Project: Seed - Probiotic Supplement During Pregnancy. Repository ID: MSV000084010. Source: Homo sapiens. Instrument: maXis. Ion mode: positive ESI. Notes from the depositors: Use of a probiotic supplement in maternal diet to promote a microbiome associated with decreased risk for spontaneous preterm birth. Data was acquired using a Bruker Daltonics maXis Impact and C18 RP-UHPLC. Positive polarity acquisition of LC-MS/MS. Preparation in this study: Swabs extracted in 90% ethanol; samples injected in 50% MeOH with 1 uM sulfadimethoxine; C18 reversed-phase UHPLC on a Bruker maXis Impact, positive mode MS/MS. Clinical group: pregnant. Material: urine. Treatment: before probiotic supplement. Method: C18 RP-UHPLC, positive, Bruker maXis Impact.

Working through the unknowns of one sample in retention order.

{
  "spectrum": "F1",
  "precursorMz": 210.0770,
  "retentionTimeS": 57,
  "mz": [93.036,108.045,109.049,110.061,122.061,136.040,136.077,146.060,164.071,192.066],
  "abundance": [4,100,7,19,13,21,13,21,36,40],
  "ion": ["","C6H6NO+ (loss of C4H6O3)","","C6H8NO+ (loss of C4H4O3)","C7H8NO+ (loss of C3H4O3)","C7H6NO2+ (loss of C3H6O2)","C8H10NO+ (loss of C2H2O3)","C9H8NO+ (loss of CH2O2 + H2O)","C9H10NO2+ (loss of CH2O2)","C10H10NO3+ (loss of H2O)"]
}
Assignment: [M+H]+ of C10H11NO4, probably 2-hydroxy-5-(propanoylamino)benzoic acid, CCC(=O)Nc1ccc(O)c(C(=O)O)c1. Likely class: Benzene and substituted derivatives. Confidence 0.74.
Structure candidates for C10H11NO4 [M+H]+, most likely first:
2-hydroxy-5-(propanoylamino)benzoic acid, CCC(=O)Nc1ccc(O)c(C(=O)O)c1 74%
other 26%

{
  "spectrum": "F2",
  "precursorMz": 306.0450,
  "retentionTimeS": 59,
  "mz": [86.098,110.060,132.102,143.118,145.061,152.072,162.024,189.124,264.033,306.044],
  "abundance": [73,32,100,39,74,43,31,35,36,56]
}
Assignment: By mass alone: 152.072 C8H10NO2+.

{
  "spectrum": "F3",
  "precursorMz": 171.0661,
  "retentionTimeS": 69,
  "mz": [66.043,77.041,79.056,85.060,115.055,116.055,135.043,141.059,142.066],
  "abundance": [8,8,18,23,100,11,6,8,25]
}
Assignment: Unassigned.

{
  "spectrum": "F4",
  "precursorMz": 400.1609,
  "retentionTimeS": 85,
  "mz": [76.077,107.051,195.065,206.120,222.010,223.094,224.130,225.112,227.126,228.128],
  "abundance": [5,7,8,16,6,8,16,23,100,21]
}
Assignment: By mass alone: 107.051 C7H7O+, 76.077 C3H10NO+.

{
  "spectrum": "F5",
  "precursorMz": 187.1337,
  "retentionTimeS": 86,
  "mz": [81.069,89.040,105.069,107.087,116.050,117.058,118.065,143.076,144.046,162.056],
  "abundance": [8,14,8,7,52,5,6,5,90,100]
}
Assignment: Best ion formula, uncertain: C10H19O3+. This spectrum alone may not be enough to confirm it. Some main peaks are unassigned, so the spectrum may be mixed.

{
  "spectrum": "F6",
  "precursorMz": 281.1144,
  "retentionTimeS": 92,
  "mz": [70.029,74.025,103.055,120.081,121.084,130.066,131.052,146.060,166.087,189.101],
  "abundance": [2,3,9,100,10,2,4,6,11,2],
  "ion": ["","","C8H7+ (loss of C5H10N2O5)","C8H10N+ (loss of C5H7NO5)","","","","","C9H12NO2+ (loss of C4H5NO3)",""]
}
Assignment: [M+H]+ of C13H16N2O5; best candidate, uncertain: beta-aspartyl-phenylalanine, NC(CC(=O)NC(Cc1ccccc1)C(=O)O)C(=O)O. Confidence 0.54.
Structure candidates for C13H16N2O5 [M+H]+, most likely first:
beta-aspartyl-phenylalanine, NC(CC(=O)NC(Cc1ccccc1)C(=O)O)C(=O)O 54%
Asp-Phe, NC(CC(=O)O)C(=O)NC(Cc1ccccc1)C(=O)O 6%
other 40%

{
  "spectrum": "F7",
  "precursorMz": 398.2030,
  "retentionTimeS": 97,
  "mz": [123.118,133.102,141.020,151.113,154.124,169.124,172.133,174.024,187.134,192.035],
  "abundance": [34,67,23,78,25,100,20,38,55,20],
  "ion": ["C9H15+","C10H13+","","C10H15O+","C9H16NO+","C10H17O2+","C9H18NO2+","","C10H19O3+",""]
}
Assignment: Best ion formula, uncertain: C16H32NO10+. Confidence 0.53.

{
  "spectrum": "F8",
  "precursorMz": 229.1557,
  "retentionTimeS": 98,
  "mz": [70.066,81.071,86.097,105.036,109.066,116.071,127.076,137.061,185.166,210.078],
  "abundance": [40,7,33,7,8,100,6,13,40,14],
  "ion": ["C4H8N+ (loss of C7H13NO3)","C6H9+ (loss of C5H12N2O3)","C5H12N+ (loss of C6H9NO3)","","C7H9O+ (loss of C4H12N2O2)","C5H10NO2+ (loss of C6H11NO)","C7H11O2+ (loss of C4H10N2O)","C8H9O2+ (loss of C3H12N2O)","C10H21N2O+ (loss of CO2)",""]
}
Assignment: Tentatively H-Ile-Pro-OH, CCC(C)C(N)C(=O)N1CCCC1C(=O)O or a related isomer (C11H20N2O3, [M+H]+). Likely class: Carboxylic acids and derivatives. Confidence 0.50.

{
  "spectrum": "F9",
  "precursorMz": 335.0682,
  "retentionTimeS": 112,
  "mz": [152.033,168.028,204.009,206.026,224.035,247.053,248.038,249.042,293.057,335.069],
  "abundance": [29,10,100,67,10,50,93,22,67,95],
  "ion": ["C5H7NNaO3+ (loss of C8H9NO2S)","C5H7NNaO4+ (loss of C8H9NOS)","C8H7NNaO2S+ (loss of C5H9NO3)","C8H9NNaO2S+ (loss of C5H7NO3)","","C10H12N2NaO2S+ (loss of C3H4O3)","","","C11H14N2NaO4S+ (loss of C2H2O)","C13H16N2NaO5S+ (precursor)"]
}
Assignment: [M+Na]+ of C13H16N2O5S, probably Acetaminophen mercapturate, CC(=O)Nc1ccc(O)c(SCC(NC(C)=O)C(=O)O)c1. Likely class: Carboxylic acids and derivatives. Confidence 0.72.
Structure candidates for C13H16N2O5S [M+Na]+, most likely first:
Acetaminophen mercapturate, CC(=O)Nc1ccc(O)c(SCC(NC(C)=O)C(=O)O)c1 72%
other 28%

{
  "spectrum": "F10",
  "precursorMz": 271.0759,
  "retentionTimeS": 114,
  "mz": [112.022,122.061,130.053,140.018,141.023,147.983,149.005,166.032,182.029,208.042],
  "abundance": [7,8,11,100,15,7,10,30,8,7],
  "ion": ["C5H6NS+ (loss of C6H9NO4)","C7H8NO+ (loss of C4H7NO3S)","C8H6N2+•","C6H6NOS+ (loss of C5H9NO3)","","","","","C8H8NO2S+ (loss of C3H7NO2)",""]
}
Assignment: Tentatively 3-(Cystein-S-yl)paracetamol, CC(=O)Nc1ccc(O)c(SCC(N)C(=O)O)c1 or a related isomer (C11H14N2O4S, [M+H]+). Likely class: Carboxylic acids and derivatives. Confidence 0.52.
Structure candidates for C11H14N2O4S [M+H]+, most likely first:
3-(Cystein-S-yl)paracetamol, CC(=O)Nc1ccc(O)c(SCC(N)C(=O)O)c1 43%
other 57%

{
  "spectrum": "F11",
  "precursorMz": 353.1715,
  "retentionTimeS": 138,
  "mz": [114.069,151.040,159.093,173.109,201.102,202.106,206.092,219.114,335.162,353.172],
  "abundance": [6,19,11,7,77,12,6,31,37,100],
  "ion": ["","C8H7O3+","C10H11N2+ (loss of C7H14O6)","C11H13N2+ (loss of C6H12O6)","C12H13N2O+ (loss of C5H12O5)","","","C12H15N2O2+ (loss of C5H10O4)","C17H23N2O5+ (loss of H2O)","C17H25N2O6+ (precursor)"]
}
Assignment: Likely formula C17H24N2O6 ([M+H]+, ion C17H25N2O6+). Confidence 0.89.

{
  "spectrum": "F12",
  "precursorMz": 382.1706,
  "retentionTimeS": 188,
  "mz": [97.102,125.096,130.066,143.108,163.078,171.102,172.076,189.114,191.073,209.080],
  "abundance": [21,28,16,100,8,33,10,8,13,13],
  "ion": ["C7H13+","C8H13O+","","C8H15O2+","","C9H15O3+","C11H10NO+","C9H17O4+ (loss of C6H11NO6)","",""]
}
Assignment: Likely formula C15H24O10 ([M+NH4]+, ion C15H28NO10+). A better scan would help confirm this. Confidence 0.90.

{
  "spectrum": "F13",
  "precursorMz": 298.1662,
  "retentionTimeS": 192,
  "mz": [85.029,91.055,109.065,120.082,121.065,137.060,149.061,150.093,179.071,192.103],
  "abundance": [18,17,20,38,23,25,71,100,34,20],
  "ion": ["C4H5O2+","C7H7+","C7H9O+ (loss of C8H15NO4)","","C8H9O+ (loss of C7H15NO4)","C8H9O2+ (loss of C7H15NO3)","C9H9O2+ (loss of C6H15NO3)","C9H12NO+ (loss of C6H12O4)","C10H11O3+ (loss of C5H13NO2)","C11H14NO2+ (loss of C4H10O3)"]
}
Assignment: Best ion formula, uncertain: C15H24NO5+. Possibly formed in the source. Confidence 0.81.

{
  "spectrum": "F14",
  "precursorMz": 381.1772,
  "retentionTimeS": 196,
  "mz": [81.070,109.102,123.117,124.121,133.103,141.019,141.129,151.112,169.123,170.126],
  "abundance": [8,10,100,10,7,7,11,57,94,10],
  "ion": ["C6H9+","C8H13+","C9H15+","","C10H13+","C6H5O4+","C9H17O+","C10H15O+","C10H17O2+",""]
}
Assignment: Likely formula C16H28O10 ([M+H]+, ion C16H29O10+). Confidence 0.90.

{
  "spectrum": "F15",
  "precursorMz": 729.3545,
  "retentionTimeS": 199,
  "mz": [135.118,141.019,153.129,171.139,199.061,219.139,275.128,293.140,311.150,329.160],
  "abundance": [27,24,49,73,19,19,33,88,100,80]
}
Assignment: By mass alone: 153.129 C10H17O+, 135.118 C10H15+. Candidate ion formulas, none certain: C32H57O18+ 0.26.
